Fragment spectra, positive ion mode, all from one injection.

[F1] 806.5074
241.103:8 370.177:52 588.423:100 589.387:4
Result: Likely formula C48H69N3O6 ([M+Na]+, ion C48H69N3NaO6+). Class: Benzene and substituted derivatives. This scan alone may not settle the call. Confidence 0.75. RT = 45.5 min.
Chance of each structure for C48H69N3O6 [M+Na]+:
- Irganox 3114, CC(C)(C)c1cc(Cn2c(=O)n(Cc3cc(C(C)(C)C)c(O)c(C(C)(C)C)c3)c(=O)n(Cc3cc(C(C)(C)C)c(O)c(C(C)(C)C)c3)c2=O)cc(C(C)(C)C)c1O, p=0.30
- none of these, p=0.70

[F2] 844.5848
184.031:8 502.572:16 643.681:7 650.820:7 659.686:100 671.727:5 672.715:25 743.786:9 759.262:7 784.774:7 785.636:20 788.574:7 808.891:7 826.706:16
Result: Tentative composition C49H83NO8P+. Much of the strong signal is not assigned to this ion. RT = 45.6 min

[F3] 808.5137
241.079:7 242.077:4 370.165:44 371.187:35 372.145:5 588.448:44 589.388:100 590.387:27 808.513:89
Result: Tentative composition C48H69N3NaO6+. What was isolated is the M+2 isotope of that ion. Confidence 0.53. RT = 45.6 min

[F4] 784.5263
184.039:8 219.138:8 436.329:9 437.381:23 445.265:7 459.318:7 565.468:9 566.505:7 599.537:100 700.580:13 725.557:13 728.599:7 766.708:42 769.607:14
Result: Tentative composition C48H70N3O6+. This ion alone may not settle the call. RT = 45.6 min

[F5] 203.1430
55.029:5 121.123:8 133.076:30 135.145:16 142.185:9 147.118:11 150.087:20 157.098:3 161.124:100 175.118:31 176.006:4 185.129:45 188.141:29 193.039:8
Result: Tentative composition C14H19O+. This spectrum alone may not be enough to confirm it. Much of the strong signal is not assigned to this ion. RT = 45.7 min

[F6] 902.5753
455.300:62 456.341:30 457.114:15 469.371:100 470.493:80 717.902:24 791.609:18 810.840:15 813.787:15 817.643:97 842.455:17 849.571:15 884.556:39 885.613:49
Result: Tentative composition C47H85NO13P+. This scan alone may not settle the call. RT = 45.9 min

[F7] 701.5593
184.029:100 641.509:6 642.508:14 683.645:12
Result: Likely the lipid SM 34:2;O2 (C39H77N2O6P, [M+H]+). This scan alone may not settle the call. Confidence 0.71. RT = 46.0 min.
Fragment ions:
- 184.029 C8H9O3P+•

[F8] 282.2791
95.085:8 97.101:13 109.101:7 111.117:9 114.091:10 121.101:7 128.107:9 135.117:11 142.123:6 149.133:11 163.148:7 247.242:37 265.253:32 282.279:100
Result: Tentatively the lipid FA 18:1 amide (C18H35NO, [M+H]+). Confidence 0.61. RT = 46.0 min.
Fragment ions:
- 95.085 C7H11+
- 97.101 C7H13+
- 109.101 C8H13+
- 111.117 C8H15+
- 114.091 C6H12NO+
- 121.101 C9H13+
- 128.107 C7H14NO+
- 135.117 C10H15+
- 142.123 C8H16NO+
- 149.133 C11H17+
- 247.242 C18H31+ (H2O + NH3 lost)
- 265.253 C18H33O+ (NH3 lost)
- 282.279 precursor

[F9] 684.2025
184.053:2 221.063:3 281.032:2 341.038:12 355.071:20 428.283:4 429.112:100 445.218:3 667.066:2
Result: Likely siloxane background ion. This scan alone may not settle the call. Confidence 0.93. RT = 46.1 min

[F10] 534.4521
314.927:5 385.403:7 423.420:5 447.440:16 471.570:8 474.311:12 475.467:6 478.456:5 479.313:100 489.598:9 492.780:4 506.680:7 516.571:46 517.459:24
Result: The ion is C33H60NO4+. This scan alone may not settle the call. Much of the strong signal is not assigned to this ion. RT = 46.1 min

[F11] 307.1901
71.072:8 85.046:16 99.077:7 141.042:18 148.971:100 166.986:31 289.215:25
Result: Tentative composition C18H27O4+. This scan alone may not settle the call. Much of the strong signal is not assigned to this ion. RT = 46.1 min

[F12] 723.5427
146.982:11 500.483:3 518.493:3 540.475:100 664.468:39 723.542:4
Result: Tentatively the lipid SM 34:2;O2 (C39H77N2O6P, [M+Na]+). Confidence 0.55. RT = 46.2 min.
Fragment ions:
- 146.982 C2H5NaO4P+
- 664.468 C36H68NNaO6P+ (C3H9N lost)
- 723.542 precursor

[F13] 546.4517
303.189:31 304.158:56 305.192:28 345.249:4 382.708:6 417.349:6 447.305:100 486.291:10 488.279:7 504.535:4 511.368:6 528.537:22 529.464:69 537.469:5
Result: Tentative composition C34H60NO4+. This scan alone may not settle the call. Much of the strong signal is not assigned to this ion. RT = 46.2 min

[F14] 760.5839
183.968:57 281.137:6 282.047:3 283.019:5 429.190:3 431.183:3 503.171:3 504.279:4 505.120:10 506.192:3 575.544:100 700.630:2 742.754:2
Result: Tentatively the lipid PC 34:1 (C42H82NO8P, [M+H]+). This scan alone may not settle the call. Confidence 0.60. RT = 46.3 min.
Fragment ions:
- 575.544 C41H69N+•

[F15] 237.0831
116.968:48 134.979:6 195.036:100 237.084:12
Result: Probably not a sample metabolite as such: calcium adduct ion, CaC8H21O3S+. Confidence 0.93. RT = 46.3 min

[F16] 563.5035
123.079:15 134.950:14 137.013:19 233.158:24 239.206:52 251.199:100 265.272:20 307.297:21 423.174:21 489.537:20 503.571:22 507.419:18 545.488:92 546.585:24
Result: The ion is C36H67O4+. This scan alone may not settle the call. RT = 46.4 min

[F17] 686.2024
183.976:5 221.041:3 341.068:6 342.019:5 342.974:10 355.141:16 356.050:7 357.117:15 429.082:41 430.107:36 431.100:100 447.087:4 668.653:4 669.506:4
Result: Likely siloxane background ion. This scan alone may not settle the call. Confidence 0.93. RT = 46.5 min

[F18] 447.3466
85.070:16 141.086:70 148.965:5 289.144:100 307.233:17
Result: Tentative composition C28H47O4+. Much of the strong signal is not assigned to this ion. RT = 46.6 min

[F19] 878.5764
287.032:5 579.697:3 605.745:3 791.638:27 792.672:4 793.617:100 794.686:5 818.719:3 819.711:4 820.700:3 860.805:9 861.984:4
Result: Tentative composition C45H85NO13P+. This ion alone may not settle the call. Much of the strong signal is not assigned to this ion. RT = 46.6 min

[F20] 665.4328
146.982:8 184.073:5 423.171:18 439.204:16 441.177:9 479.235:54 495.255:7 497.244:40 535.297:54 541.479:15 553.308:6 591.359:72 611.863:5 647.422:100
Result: Losses from the precursor: H2O to 647.422. Tentative formulas, best first: C31H61N4O11+, score 0.31. RT = 46.6 min

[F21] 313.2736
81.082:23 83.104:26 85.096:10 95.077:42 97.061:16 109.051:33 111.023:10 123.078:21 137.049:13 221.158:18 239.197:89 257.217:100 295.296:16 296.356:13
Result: Tentative composition C19H37O3+. This scan alone may not settle the call. Much of the strong signal is not assigned to this ion. RT = 46.7 min

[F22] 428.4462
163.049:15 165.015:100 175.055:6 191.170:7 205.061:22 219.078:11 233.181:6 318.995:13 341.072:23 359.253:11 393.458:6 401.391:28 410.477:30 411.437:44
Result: The ion is C27H58NO2+. This scan alone may not settle the call. RT = 46.7 min

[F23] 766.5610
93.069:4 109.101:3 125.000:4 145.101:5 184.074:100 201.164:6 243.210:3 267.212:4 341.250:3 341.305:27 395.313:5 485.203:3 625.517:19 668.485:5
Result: Tentative composition C40H81NO10P+. This scan alone may not settle the call. Confidence 0.61. RT = 46.7 min.
Fragment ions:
- 93.069 C7H9+
- 125.000 C2H6O4P+
- 145.101 C11H13+
- 184.074 C5H15NO4P+
- 201.164 C15H21+
- 341.305 C21H41O3+
- 625.517 C34H74O7P+
- 668.485 C34H71NO9P+ (C6H10O lost)

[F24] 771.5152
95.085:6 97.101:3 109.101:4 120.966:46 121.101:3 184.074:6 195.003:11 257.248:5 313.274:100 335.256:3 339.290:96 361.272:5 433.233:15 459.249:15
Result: Tentative composition C40H77NaO10P+. RT = 46.8 min.
Fragment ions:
- 95.085 C7H11+
- 195.003 C3H9NaO6P+
- 257.248 C16H33O2+
- 313.274 C19H37O3+
- 339.290 C21H39O3+
- 361.272 C21H38NaO3+
- 433.233 C19H39NaO7P+
- 459.249 C21H41NaO7P+

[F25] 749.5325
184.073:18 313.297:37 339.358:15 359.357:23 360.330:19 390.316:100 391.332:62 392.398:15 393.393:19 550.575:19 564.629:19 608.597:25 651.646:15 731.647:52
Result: Tentative composition C40H78O10P+. This ion alone may not settle the call. Much of the strong signal is not assigned to this ion. RT = 46.8 min

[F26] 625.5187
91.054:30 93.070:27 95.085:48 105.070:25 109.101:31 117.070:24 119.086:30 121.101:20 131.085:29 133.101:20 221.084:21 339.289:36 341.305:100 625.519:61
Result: Tentative composition C41H69O4+. RT = 47.0 min.
Fragment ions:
- 91.054 C7H7+
- 93.070 C7H9+
- 95.085 C7H11+
- 105.070 C8H9+
- 109.101 C8H13+
- 117.070 C9H9+
- 119.086 C9H11+
- 121.101 C9H13+
- 131.085 C10H11+
- 133.101 C10H13+
- 339.289 C21H39O3+
- 341.305 C21H41O3+
- 625.519 precursor

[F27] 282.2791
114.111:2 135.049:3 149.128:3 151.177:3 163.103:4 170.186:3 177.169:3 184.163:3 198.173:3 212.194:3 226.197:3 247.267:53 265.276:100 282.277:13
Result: Likely formula C18H35NO ([M+H]+, ion C18H36NO+). Class: Fatty Acyls. This scan alone may not settle the call. Confidence 0.90. RT = 47.1 min

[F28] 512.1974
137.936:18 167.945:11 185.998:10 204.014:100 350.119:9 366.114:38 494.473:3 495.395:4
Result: [M+H-H2O]+ of C20H35NO15; a weak lead is globo-H, CC(=O)NC1C(O)OC(CO)C(O)C1OC1OC(CO)C(O)C(O)C1OC1OC(C)C(O)C(O)C1O or something close to it. Class: Organooxygen compounds. This scan alone may not settle the call. Confidence 0.52. RT = 47.1 min.
Chance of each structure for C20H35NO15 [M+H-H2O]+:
- globo-H, CC(=O)NC1C(O)OC(CO)C(O)C1OC1OC(CO)C(O)C(O)C1OC1OC(C)C(O)C(O)C1O, p=0.28
- Glycan Le-X Trisaccharide, CC(=O)NC1C(O)OC(CO)C(OC2OC(CO)C(O)C(O)C2O)C1OC1OC(C)C(O)C(O)C1O, p=0.07
- Glycan Le-A Trisaccharide, CC(=O)NC1C(O)OC(CO)C(OC2OC(C)C(O)C(O)C2O)C1OC1OC(CO)C(O)C(O)C1O, p=0.05
- none of these, p=0.60
Fragment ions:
- 204.014 C6H6NO7+
- 366.114 C14H22O11+•

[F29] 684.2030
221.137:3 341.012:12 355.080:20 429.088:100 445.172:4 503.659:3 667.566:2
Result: Likely siloxane background ion. This scan alone may not settle the call. Confidence 0.93. RT = 47.2 min

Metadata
Species: Homo sapiens
MS platform: LTQ Orbitrap Velos
Method: lipidomics, positive mode
Material: Calu-3 2B4 cells
Time: 18 hours
Treatment: MERS-CoV delta16 mutant infection
Project: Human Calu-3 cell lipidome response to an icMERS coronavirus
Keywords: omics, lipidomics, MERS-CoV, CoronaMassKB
